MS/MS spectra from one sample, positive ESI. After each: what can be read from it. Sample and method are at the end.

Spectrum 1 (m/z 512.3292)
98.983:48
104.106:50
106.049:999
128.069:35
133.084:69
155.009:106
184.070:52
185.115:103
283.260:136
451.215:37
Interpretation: Fragments with one fitting formula: 133.084 C6H13O3+, 106.049 C3H8NO3+. Ranked ion formulas (unconfirmed): C24H51NO8P+ (64% of fragment height). Observed at 22.6 min.

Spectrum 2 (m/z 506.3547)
104.106:300 <C5H14NO+>
124.998:26 <C2H6O4P+>
181.024:80 <C5H10O5P+>
184.071:109 <C5H15NO4P+>
240.097:119 <C8H19NO5P+>
365.301:16 <C23H41O3+ (loss of C3H12NO3P)>
447.270:12
506.354:999 <precursor>
Interpretation: Ion C26H53NO6P+, likely [M+H]+ of C26H52NO6P; structure open. Likely class: Glycerophospholipids. Observed at 22.2 min.

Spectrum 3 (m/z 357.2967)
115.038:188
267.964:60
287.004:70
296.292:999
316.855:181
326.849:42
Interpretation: Best ion formula, uncertain: C21H41O4+. This scan alone may not settle the call. Observed at 21.9 min.

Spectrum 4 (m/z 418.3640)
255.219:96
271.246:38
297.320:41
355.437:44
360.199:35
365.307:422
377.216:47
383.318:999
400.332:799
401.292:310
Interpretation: The ion is C27H48NO2+. This scan alone may not settle the call. Observed at 24.8 min.

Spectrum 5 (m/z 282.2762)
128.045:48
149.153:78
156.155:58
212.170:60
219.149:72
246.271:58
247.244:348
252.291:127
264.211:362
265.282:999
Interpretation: The ion is C18H36NO+. This scan alone may not settle the call. Some main peaks are unassigned, so the spectrum may be mixed. Observed at 22.8 min.

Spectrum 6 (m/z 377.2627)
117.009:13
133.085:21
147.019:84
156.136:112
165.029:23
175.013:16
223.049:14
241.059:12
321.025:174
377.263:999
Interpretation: Fragments with one fitting formula: 156.136 C9H18NO+, 133.085 C6H13O3+. Observed at 22.7 min.

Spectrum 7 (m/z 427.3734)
101.059:537 <C5H9O2+>
105.032:38
111.043:999 <C6H7O2+>
129.053:615 <C6H9O3+>
147.063:67 <C6H11O4+>
273.024:52
324.322:91
334.075:34
371.212:37
Interpretation: Ion C26H51O4+, likely [M+H]+ of C26H50O4; structure open. Likely class: Fatty Acyls. Observed at 25.5 min.
Candidates for C26H50O4 [M+H]+, with the chance of each: bis(8-methylnonyl) hexanedioate, CC(C)CCCCCCCOC(=O)CCCCC(=O)OCCCCCCCC(C)C 0.21; didecyl hexanedioate, CCCCCCCCCCOC(=O)CCCCC(=O)OCCCCCCCCCC 0.08; bis(5-methyl-2-propan-2-ylhexyl) hexanedioate, CC(C)CCC(COC(=O)CCCCC(=O)OCC(CCC(C)C)C(C)C)C(C)C 0.03; none of these 0.68

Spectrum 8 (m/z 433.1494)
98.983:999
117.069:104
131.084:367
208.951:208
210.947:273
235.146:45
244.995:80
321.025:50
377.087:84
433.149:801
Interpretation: Fragments with one fitting formula: 131.084 C10H11+, 117.069 C9H9+. Observed at 25.3 min.

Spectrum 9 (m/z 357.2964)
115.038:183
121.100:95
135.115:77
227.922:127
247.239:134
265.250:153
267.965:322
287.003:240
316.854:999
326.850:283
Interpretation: Best ion formula, uncertain: C21H41O4+. Some main peaks are unassigned, so the spectrum may be mixed. Observed at 25.3 min.

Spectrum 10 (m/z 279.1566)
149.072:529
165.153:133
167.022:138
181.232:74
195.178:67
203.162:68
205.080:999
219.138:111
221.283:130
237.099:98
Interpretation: The ion is C16H23O4+. This scan alone may not settle the call. Some main peaks are unassigned, so the spectrum may be mixed. Observed at 24.6 min.

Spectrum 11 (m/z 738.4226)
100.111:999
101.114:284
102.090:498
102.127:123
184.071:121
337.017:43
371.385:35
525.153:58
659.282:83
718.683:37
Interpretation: Fragments with one fitting formula: 102.127 C6H16N+, 102.090 C5H12NO+, 100.111 C6H14N+. Observed at 23.7 min.

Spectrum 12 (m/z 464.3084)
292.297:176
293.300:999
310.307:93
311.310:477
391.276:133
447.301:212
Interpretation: The ion is C23H47NO6P+. Some main peaks are unassigned, so the spectrum may be mixed. Observed at 22.8 min.

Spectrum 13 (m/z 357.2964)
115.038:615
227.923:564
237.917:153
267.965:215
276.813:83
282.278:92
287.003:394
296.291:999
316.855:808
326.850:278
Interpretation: Ion C21H41O4+, likely [M+H]+ of C21H40O4; structure open. Observed at 22.9 min.

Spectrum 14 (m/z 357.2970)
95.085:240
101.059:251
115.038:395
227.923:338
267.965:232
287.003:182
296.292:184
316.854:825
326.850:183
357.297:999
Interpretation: The ion is C21H41O4+. This scan alone may not settle the call. Observed at 24.2 min.

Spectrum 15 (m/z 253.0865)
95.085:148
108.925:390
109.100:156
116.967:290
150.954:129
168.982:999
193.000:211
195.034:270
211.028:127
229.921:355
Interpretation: Fragments with one fitting formula: 109.100 C8H13+, 95.085 C7H11+. Observed at 22.1 min.

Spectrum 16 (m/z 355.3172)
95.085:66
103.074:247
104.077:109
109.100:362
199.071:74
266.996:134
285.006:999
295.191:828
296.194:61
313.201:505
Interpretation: Best ion formula, uncertain: C22H43O3+. This spectrum alone may not be enough to confirm it. Observed at 24.7 min.

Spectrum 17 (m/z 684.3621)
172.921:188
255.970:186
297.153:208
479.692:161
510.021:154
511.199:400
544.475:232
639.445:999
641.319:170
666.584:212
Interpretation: Likely siloxane background ion. This scan alone may not settle the call. Observed at 23.6 min.

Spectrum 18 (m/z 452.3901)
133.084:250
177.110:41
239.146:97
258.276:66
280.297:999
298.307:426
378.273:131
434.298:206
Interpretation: Best ion formula, uncertain: C24H54NO6+. Observed at 24.2 min.

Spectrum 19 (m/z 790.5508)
133.085:117
184.071:999 <C5H15NO4P+>
185.074:128
264.023:54
345.415:64
631.696:52
641.285:49
649.491:74
662.601:60
731.495:104
Interpretation: Probably PC 34:2;O2, C42H80NO10P, as [M+H]+. Observed at 24.8 min.

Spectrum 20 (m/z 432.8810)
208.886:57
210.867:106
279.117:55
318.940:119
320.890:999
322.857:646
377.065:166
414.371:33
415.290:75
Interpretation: Likely inorganic or metal-containing ion. This scan alone may not settle the call. Observed at 22.4 min.

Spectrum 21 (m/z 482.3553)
104.106:999 <C5H14NO+>
124.999:36
184.071:179 <C5H15NO4P+>
421.204:34
482.354:399 <precursor>
Interpretation: Probably LPC O-16:0, C24H52NO6P, as [M+H]+. Observed at 22.6 min.

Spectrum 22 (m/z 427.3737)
95.085:45 <C7H11+>
101.059:464 <C5H9O2+>
111.043:999 <C6H7O2+>
129.053:631 <C6H9O3+>
147.063:43 <C6H11O4+>
269.209:46 <C16H29O3+ (loss of C10H22O)>
323.140:34
Interpretation: Ion C26H51O4+, likely [M+H]+ of C26H50O4; structure open. Likely class: Fatty Acyls. Observed at 22.1 min.
Candidates for C26H50O4 [M+H]+, with the chance of each: bis(8-methylnonyl) hexanedioate, CC(C)CCCCCCCOC(=O)CCCCC(=O)OCCCCCCCC(C)C 0.21; didecyl hexanedioate, CCCCCCCCCCOC(=O)CCCCC(=O)OCCCCCCCCCC 0.08; bis(5-methyl-2-propan-2-ylhexyl) hexanedioate, CC(C)CCC(COC(=O)CCCCC(=O)OCC(CCC(C)C)C(C)C)C(C)C 0.03; none of these 0.68

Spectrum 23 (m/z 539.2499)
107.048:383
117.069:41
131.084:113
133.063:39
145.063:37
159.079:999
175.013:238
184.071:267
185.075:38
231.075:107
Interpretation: Ranked ion formulas (unconfirmed): C23H44N2O8PS+ (100% of fragment height). If C23H44N2O8PS+: peaks explained: 231.075 C10H16O4P+, 184.071 C5H15NO4P+, 175.013 C6H8O4P+, 159.079 C11H11O+, 131.084 C10H11+, 117.069 C9H9+, 107.048 C7H7O+. Observed at 25.4 min.

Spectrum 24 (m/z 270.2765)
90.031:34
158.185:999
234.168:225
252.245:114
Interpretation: Best ion formula, uncertain: C17H36NO+. Some main peaks are unassigned, so the spectrum may be mixed. Observed at 23.7 min.

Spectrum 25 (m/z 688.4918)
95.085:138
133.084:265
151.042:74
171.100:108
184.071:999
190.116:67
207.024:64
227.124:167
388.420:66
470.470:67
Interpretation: Fragments with one fitting formula: 133.084 C6H13O3+, 95.085 C7H11+. Observed at 25.4 min.

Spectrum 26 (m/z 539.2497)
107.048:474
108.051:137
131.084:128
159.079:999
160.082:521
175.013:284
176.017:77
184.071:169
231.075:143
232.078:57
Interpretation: Fragments with one fitting formula: 131.084 C10H11+, 107.048 C7H7O+. Observed at 25.2 min.

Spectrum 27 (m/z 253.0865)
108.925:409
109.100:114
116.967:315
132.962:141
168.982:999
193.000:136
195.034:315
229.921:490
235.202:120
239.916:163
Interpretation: Fragments with one fitting formula: 109.100 C8H13+. Observed at 25.6 min.

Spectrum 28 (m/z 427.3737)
101.059:511 <C5H9O2+>
111.043:999 <C6H7O2+>
129.053:631 <C6H9O3+>
147.063:56 <C6H11O4+>
269.207:48
324.322:196
Interpretation: Ion C26H51O4+, likely [M+H]+ of C26H50O4; structure open. Likely class: Fatty Acyls. Observed at 24.4 min.
Candidates for C26H50O4 [M+H]+, with the chance of each: bis(8-methylnonyl) hexanedioate, CC(C)CCCCCCCOC(=O)CCCCC(=O)OCCCCCCCC(C)C 0.21; didecyl hexanedioate, CCCCCCCCCCOC(=O)CCCCC(=O)OCCCCCCCCCC 0.08; bis(5-methyl-2-propan-2-ylhexyl) hexanedioate, CC(C)CCC(COC(=O)CCCCC(=O)OCC(CCC(C)C)C(C)C)C(C)C 0.03; none of these 0.68

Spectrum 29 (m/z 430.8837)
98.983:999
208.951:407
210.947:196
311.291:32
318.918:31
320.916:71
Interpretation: Likely inorganic or metal-containing ion. Observed at 22.9 min.

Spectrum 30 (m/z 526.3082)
104.106:40 <C5H14NO+>
106.049:102 <C3H8NO3+>
133.084:75 <C6H13O3+>
184.071:999 <C5H15NO4P+>
185.075:385
186.075:258
341.301:96 <C21H41O3+ (loss of C3H8NO6P)>
Interpretation: Probably LPS 18:0, C24H48NO9P, as [M+H]+. Observed at 22.4 min.

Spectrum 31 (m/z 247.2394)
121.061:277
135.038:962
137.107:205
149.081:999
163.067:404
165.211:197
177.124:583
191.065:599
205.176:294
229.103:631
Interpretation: The ion is C18H31+. This scan alone may not settle the call. Some main peaks are unassigned, so the spectrum may be mixed. Observed at 25.2 min.

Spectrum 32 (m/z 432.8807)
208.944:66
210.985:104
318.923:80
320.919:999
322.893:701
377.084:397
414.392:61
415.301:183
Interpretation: Likely inorganic or metal-containing ion. This scan alone may not settle the call. Observed at 24.3 min.

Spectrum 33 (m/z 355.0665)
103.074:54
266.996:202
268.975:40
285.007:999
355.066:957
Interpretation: Likely siloxane background ion. Observed at 22.2 min.

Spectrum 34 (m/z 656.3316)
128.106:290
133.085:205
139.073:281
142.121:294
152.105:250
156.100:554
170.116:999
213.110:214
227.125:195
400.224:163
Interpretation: Fragments with one fitting formula: 170.116 C9H16NO2+, 156.100 C8H14NO2+, 152.105 C9H14NO+, 142.121 C8H16NO+, 133.085 C6H13O3+, 128.106 C7H14NO+. Observed at 24.3 min.

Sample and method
Species: Homo sapiens
Acquired on: LTQ Orbitrap Velos
Preparation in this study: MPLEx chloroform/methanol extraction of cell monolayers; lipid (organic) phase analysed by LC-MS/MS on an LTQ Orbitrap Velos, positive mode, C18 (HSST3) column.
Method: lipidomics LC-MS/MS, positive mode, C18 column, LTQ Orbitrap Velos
Treatment: pandemic H1N1 influenza virus (Cal04)
Time: 24 h
Extract: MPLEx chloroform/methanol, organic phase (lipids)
Strain: Calu-3
Material: cultured lung cells, lipid extract
Title: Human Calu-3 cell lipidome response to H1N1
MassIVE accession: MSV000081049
